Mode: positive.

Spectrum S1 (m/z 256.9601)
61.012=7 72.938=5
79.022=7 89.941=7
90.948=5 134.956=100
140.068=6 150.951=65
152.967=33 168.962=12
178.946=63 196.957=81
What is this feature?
Reads as inorganic or metal-containing ion. Retention 1.5 min.

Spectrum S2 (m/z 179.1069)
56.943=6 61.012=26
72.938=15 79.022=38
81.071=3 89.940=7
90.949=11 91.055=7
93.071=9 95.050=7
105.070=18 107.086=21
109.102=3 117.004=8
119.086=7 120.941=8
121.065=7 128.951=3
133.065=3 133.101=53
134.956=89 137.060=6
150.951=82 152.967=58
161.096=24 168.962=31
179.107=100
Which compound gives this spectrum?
Ion formula C11H15O2+; adduct and structure open. Much of the strong signal is not assigned to this ion. Retention 1.6 min.

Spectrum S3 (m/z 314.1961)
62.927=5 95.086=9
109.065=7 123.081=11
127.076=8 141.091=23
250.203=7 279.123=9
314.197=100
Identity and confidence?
Ranked ion formulas (unconfirmed): C16H28NO5+ (score 0.70, explains 78%). If right, neutral C16H27NO5, [M+H]+. Assuming C16H28NO5+: main product ions: 141.091 C8H13O2+, 127.076 C7H11O2+, 123.081 C8H11O+, 109.065 C7H9O+, 95.086 C7H11+. Retention 1.6 min.

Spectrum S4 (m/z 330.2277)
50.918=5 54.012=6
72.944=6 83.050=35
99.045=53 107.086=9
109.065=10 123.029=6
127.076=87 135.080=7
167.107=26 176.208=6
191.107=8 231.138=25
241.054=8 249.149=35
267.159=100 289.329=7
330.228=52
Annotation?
Likely formula C17H28O5 ([M+NH4]+, ion C17H32NO5+). Retention 1.7 min.
Peaks: 330.228: C17H32NO5+ precursor; 267.159: C15H23O4+ loss of C2H9NO; 249.149: C15H21O3+ loss of C2H11NO2; 231.138: C15H19O2+ loss of C2H13NO3; 167.107: C10H15O2+ loss of C7H17NO3; 127.076: C7H11O2+; 123.029: C3H7O5+; 109.065: C7H9O+; 107.086: C8H11+; 99.045: C5H7O2+; 83.050: C5H7O+
Structure candidates for C17H28O5 [M+NH4]+, most likely first: Arteether, CCOC1OC2OC3(C)CCC4C(C)CCC(C1C)C24OO3 0.22; other 0.78

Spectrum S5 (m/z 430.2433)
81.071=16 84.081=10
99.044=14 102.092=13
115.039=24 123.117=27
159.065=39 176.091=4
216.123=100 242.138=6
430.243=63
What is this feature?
Likely COC(=O)CCC(=O)OCCN1C(C)(C)CC(OC(=O)CCC(=O)OC)CC1(C)C (C21H35NO8, [M+H]+). Class: Carboxylic acids and derivatives. Retention 1.7 min.
Peaks: 430.243: C21H36NO8+ precursor; 242.138: C12H20NO4+ loss of C9H16O4; 216.123: C10H18NO4+; 159.065: C7H11O4+ (piece *CCOC(=O)CCC(=O)OC); 123.117: C9H15+; 115.039: C5H7O3+ (piece *C(=O)CCC(=O)OC); 102.092: C5H12NO+; 99.044: C5H7O2+; 84.081: C5H10N+ tetrahydropyridinium (piperidine type); 81.071: C6H9+
Structure candidates for C21H35NO8 [M+H]+, most likely first: COC(=O)CCC(=O)OCCN1C(C)(C)CC(OC(=O)CCC(=O)OC)CC1(C)C 0.77; other 0.23

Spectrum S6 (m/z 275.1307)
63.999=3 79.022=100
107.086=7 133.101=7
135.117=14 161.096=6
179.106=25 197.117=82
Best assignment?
Ranked ion formulas (unconfirmed): C13H23O4S+ (score 0.78, explains 97%). If right, neutral C13H22O4S, [M+H]+. Assuming C13H23O4S+: assigned ions: 197.117 C11H17O3+, 179.106 C11H15O2+, 161.096 C11H13O+, 107.086 C8H11+, 79.022 C2H7OS+. Retention 1.7 min.

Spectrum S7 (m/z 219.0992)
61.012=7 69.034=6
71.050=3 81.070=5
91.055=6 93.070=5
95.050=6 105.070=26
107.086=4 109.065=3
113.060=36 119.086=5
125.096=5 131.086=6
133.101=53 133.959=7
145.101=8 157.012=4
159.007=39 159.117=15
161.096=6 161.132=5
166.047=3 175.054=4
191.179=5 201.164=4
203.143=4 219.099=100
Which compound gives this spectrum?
Best ion formula, uncertain: C11H16NaO3+. Retention 1.7 min.
Peaks: 219.099: C11H16NaO3+ precursor; 161.096: C11H13O+ loss of H3NaO2; 131.086: C10H11+ loss of CH5NaO3; 125.096: C8H13O+ loss of C3H3NaO2; 119.086: C9H11+ loss of C2H5NaO3; 113.060: C6H9O2+ loss of C5H7NaO; 109.065: C7H9O+ loss of C4H7NaO2; 107.086: C8H11+ loss of C3H5NaO3; 105.070: C8H9+ loss of C3H7NaO3; 95.050: C6H7O+ loss of C5H9NaO2; 93.070: C7H9+ loss of C4H7NaO3; 91.055: C7H7+ loss of C4H9NaO3; 81.070: C6H9+ loss of C5H7NaO3; 71.050: C4H7O+ loss of C7H9NaO2; 69.034: C4H5O+ loss of C7H11NaO2
Structure candidates for C11H16O3 [M+Na]+, most likely first: Loliolide, CC1(C)CC(O)CC2(C)OC(=O)C=C12 0.13; other 0.87

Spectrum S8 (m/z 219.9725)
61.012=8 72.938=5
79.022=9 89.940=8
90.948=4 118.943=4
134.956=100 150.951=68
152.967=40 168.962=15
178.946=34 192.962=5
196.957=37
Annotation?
Reads as inorganic or metal-containing ion. Retention 1.7 min.

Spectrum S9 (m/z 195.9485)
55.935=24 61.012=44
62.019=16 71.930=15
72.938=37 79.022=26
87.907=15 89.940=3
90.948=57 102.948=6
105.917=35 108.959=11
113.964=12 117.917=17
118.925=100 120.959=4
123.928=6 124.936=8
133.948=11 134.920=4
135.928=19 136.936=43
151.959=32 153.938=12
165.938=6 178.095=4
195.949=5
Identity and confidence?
Reads as inorganic or metal-containing ion. Retention 1.7 min.

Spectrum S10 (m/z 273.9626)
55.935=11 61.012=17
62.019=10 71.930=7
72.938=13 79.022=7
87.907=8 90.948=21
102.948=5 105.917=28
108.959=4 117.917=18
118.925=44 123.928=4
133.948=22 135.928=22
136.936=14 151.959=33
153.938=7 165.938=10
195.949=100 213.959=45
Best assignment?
Reads as inorganic or metal-containing ion. Retention 1.8 min.

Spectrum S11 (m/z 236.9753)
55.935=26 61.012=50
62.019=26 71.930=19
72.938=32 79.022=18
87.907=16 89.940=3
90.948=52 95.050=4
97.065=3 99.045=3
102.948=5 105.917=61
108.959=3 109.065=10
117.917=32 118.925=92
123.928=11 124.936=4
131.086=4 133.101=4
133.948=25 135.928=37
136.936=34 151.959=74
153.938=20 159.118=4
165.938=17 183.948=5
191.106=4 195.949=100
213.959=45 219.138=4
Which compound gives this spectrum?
Reads as inorganic or metal-containing ion. Retention 1.8 min.

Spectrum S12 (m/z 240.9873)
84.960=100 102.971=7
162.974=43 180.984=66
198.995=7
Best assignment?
Reads as inorganic or metal-containing ion. Retention 1.8 min.

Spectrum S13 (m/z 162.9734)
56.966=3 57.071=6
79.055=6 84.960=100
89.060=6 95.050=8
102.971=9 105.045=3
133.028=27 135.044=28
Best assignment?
Reads as calcium adduct ion (CaC3H7O3S+). Retention 1.8 min.

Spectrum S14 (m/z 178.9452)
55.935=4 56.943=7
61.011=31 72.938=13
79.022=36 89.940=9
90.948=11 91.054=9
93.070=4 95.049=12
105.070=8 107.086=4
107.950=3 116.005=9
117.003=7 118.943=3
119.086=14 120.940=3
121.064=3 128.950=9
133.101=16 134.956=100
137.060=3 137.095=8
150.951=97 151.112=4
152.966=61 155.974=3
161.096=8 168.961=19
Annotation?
Reads as inorganic or metal-containing ion. Retention 1.8 min.

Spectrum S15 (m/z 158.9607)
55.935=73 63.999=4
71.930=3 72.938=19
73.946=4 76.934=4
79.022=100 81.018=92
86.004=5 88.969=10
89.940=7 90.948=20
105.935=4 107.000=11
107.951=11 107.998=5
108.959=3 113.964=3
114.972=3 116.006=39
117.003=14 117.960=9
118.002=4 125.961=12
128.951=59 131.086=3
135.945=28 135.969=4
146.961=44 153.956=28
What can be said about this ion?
Reads as inorganic or metal-containing ion. Retention 1.8 min.

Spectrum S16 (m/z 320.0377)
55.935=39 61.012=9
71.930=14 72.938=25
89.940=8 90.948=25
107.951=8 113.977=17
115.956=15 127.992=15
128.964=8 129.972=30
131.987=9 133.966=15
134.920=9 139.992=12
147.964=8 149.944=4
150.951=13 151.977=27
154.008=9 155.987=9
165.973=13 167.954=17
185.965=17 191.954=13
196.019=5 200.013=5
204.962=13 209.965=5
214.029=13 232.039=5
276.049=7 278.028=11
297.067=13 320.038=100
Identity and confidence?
Reads as inorganic or metal-containing ion. Retention 1.8 min.

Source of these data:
Sample origin: Cerbera manghas
Instrument: Q Exactive
Material: leaves
Method: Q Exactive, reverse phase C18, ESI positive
Extract: ethyl acetate (100%)
Study: sdiv ecometabolomics toydataset
Keywords: ecometabolomics
